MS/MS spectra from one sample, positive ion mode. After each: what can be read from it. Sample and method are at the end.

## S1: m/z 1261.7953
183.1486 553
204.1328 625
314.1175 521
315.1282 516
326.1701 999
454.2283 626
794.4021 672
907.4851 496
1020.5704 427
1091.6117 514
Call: No confident match or formula. RT 7.4 min.

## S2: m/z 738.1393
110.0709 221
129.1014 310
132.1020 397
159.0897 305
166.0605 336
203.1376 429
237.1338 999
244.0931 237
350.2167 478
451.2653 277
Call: Fragments with one fitting formula: 132.1020 C6H14NO2+. RT 5.1 min.

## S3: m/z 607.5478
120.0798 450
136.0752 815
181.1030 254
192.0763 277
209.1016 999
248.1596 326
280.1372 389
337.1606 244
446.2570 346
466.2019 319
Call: Unassigned. RT 5.4 min.

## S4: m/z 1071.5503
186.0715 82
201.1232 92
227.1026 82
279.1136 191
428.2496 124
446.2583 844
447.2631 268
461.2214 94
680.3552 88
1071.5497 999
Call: C51H79N10O13S+; most likely C51H78N10O13S as [M+H]+. No structure assigned. RT 4.7 min.
Peak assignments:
m/z 1071.5497 precursor
m/z 201.1232 C9H17N2O3+
m/z 186.0715 C3H12N3O6+

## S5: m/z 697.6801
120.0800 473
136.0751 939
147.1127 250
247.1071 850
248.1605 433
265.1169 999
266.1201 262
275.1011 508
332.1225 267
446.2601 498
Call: Tentative formulas, best first: C43H89N2O4+, score 0.49. RT 5.7 min.

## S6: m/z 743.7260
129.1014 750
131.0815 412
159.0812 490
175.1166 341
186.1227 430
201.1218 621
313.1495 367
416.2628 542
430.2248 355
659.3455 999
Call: No confident match or formula. RT 4.9 min.

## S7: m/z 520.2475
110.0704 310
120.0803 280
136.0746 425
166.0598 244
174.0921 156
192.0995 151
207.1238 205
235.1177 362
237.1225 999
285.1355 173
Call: Fragments with one fitting formula: 110.0704 C5H8N3+. Commonly read as 110.0704 (histidine immonium), though other structures fit. RT 5.1 min.

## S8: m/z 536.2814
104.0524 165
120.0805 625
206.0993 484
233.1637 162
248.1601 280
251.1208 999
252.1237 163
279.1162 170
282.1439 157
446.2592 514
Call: Not annotated. RT 4.7 min.

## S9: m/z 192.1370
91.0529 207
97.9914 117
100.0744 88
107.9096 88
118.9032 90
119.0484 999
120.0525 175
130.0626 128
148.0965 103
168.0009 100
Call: Tentative composition C12H18NO+. RT 5.9 min.
Peak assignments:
m/z 119.0484 C8H7O+

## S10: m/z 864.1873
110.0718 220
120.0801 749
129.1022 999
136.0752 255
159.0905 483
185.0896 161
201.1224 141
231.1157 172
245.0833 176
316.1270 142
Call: Fragments with one fitting formula: 159.0905 C10H11N2+. Commonly read as 159.0905 (tryptophan immonium), though other structures fit. RT 6.0 min.

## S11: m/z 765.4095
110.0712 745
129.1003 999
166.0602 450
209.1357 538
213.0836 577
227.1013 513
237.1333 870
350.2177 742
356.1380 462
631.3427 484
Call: Unassigned. RT 4.7 min.

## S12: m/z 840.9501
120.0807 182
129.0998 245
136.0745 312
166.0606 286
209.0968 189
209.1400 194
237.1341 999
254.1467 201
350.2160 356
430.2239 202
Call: No confident match or formula. RT 4.6 min.

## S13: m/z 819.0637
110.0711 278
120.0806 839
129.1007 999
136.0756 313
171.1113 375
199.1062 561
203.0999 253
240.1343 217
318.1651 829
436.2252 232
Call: Fragments with one fitting formula: 136.0756 C8H10NO+. Commonly read as 136.0756 (tyrosine immonium), though other structures fit. RT 5.8 min.

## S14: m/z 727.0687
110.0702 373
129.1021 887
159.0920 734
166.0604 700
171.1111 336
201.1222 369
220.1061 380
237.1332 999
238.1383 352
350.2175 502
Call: Fragments with one fitting formula: 110.0702 C5H8N3+. Commonly read as 110.0702 (histidine immonium), though other structures fit. RT 4.8 min.

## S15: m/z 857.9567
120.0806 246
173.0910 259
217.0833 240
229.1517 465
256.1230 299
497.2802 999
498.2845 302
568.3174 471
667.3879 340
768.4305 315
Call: Fragments with one fitting formula: 173.0910 C7H13N2O3+. RT 4.8 min.

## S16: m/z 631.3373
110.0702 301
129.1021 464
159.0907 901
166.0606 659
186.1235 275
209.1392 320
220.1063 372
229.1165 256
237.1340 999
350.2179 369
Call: Fragments with one fitting formula: 159.0907 C10H11N2+, 110.0702 C5H8N3+. Commonly read as 159.0907 (tryptophan immonium), 110.0702 (histidine immonium), though other structures fit. RT 4.9 min.

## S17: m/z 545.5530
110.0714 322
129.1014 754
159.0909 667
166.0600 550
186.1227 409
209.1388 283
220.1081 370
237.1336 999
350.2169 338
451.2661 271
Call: Fragments with one fitting formula: 159.0909 C10H11N2+. Commonly read as 159.0909 (tryptophan immonium), though other structures fit. RT 4.8 min.

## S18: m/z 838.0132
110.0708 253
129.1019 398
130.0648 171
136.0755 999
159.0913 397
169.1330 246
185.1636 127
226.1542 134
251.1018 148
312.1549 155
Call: Fragments with one fitting formula: 159.0913 C10H11N2+, 136.0755 C8H10NO+, 130.0648 C9H8N+, 110.0708 C5H8N3+. Commonly read as 159.0913 (tryptophan immonium), 136.0755 (tyrosine immonium), 130.0648 (indole methylene), though other structures fit. RT 5.4 min.

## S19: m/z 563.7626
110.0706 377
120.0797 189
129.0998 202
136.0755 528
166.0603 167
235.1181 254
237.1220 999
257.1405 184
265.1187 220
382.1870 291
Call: Fragments with one fitting formula: 136.0755 C8H10NO+, 110.0706 C5H8N3+. Commonly read as 136.0755 (tyrosine immonium), 110.0706 (histidine immonium), though other structures fit. RT 4.8 min.

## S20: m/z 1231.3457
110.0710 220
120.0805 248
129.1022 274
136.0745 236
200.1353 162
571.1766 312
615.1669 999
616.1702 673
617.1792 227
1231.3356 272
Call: Unknown. RT 7.2 min.

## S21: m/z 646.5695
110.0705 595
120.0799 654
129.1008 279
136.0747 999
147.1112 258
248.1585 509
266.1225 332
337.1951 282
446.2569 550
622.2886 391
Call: Fragments with one fitting formula: 110.0705 C5H8N3+. Commonly read as 110.0705 (histidine immonium), though other structures fit. RT 5.5 min.

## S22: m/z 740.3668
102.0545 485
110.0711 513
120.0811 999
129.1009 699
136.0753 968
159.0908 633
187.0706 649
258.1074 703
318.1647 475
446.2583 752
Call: Fragments with one fitting formula: 159.0908 C10H11N2+, 102.0545 C4H8NO2+. Commonly read as 159.0908 (tryptophan immonium), though other structures fit. RT 5.7 min.

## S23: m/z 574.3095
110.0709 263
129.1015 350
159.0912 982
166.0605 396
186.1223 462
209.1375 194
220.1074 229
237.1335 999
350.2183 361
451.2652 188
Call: Fragments with one fitting formula: 159.0912 C10H11N2+. Commonly read as 159.0912 (tryptophan immonium), though other structures fit. RT 4.7 min.

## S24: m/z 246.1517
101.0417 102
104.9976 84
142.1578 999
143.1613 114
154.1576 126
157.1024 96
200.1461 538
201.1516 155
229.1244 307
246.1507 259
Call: C12H24NO2S+; most likely C12H23NO2S as [M+H]+. No structure assigned. Likely class: Carboxylic acids and derivatives. RT 6.0 min.
Peak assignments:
m/z 246.1507 precursor
m/z 229.1244 C12H21O2S+
m/z 200.1461 C11H22NS+
m/z 154.1576 C10H20N+
m/z 142.1578 C9H20N+
m/z 101.0417 C5H9S+

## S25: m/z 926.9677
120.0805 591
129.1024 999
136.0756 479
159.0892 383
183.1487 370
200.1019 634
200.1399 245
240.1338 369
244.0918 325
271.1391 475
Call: Fragments with one fitting formula: 136.0756 C8H10NO+. Commonly read as 136.0756 (tyrosine immonium), though other structures fit. RT 7.4 min.

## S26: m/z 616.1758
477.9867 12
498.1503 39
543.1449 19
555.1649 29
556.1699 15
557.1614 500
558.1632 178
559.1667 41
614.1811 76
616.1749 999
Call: Tentative formulas, best first: C26H29F3N3O11+, score 0.18. RT 7.2 min.

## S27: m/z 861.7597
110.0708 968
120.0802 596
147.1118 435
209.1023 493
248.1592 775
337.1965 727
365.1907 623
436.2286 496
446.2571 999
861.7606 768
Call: Fragments with one fitting formula: 147.1118 C6H15N2O2+. RT 5.5 min.

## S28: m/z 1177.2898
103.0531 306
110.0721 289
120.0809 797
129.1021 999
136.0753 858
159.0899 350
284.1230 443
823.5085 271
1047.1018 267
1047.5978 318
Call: Fragments with one fitting formula: 103.0531 C8H7+. RT 6.9 min.

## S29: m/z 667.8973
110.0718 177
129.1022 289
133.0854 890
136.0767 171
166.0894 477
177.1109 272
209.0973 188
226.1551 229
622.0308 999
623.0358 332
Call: No annotation. RT 5.1 min.

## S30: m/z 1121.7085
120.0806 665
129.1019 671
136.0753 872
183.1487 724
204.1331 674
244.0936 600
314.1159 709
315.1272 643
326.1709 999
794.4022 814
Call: Unknown. RT 7.3 min.

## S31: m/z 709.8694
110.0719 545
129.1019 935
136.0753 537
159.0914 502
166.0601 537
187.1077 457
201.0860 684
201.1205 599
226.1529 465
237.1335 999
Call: Fragments with one fitting formula: 159.0914 C10H11N2+. Commonly read as 159.0914 (tryptophan immonium), though other structures fit. RT 4.9 min.

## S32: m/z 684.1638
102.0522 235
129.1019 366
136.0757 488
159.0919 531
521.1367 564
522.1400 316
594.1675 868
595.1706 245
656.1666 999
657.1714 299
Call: Neutral losses: CO to 656.1666. Fragments with one fitting formula: 136.0757 C8H10NO+. Commonly read as 136.0757 (tyrosine immonium), though other structures fit. RT 7.3 min.

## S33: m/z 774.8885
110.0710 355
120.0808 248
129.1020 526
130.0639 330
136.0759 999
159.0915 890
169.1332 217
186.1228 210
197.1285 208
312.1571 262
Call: Fragments with one fitting formula: 159.0915 C10H11N2+, 136.0759 C8H10NO+, 130.0639 C9H8N+. Commonly read as 159.0915 (tryptophan immonium), 136.0759 (tyrosine immonium), 130.0639 (indole methylene), though other structures fit. RT 5.5 min.

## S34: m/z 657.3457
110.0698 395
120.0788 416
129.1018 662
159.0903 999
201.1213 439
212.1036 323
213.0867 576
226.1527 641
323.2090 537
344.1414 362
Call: Fragments with one fitting formula: 159.0903 C10H11N2+. Commonly read as 159.0903 (tryptophan immonium), though other structures fit. RT 4.7 min.

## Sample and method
Species: Homo sapiens
Instrument: maXis
Method: aqueous extract, maXis
Material: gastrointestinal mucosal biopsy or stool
Study: Human dataset
